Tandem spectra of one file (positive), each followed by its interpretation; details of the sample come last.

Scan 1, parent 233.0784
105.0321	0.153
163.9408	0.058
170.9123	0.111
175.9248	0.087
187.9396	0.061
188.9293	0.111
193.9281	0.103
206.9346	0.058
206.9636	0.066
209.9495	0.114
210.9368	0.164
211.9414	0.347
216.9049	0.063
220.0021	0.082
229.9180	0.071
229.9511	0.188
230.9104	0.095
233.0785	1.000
Composition C11H14NaO4+; not identified further. Another ion of the same compound would help confirm this. RT 683 s.

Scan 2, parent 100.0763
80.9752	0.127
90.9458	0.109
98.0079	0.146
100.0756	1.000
Best ion formula, uncertain: C5H10NO+. This scan alone may not settle the call. RT 691 s.

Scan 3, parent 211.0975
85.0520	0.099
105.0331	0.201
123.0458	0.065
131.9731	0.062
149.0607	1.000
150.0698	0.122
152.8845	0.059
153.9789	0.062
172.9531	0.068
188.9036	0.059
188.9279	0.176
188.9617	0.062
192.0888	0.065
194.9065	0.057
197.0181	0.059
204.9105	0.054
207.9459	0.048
Composition C11H15O4+; not identified further. This scan alone may not settle the call. RT 682 s.

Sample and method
Sample origin: Homo sapiens
Mass spectrometer: maXis
Preparation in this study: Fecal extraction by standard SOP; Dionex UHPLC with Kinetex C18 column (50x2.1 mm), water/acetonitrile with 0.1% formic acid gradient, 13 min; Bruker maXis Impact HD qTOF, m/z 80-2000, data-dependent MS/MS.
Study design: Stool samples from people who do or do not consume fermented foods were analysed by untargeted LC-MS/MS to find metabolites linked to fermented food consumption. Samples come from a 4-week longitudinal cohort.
Sample metadata: material: feces
Title: Danone fermentation study
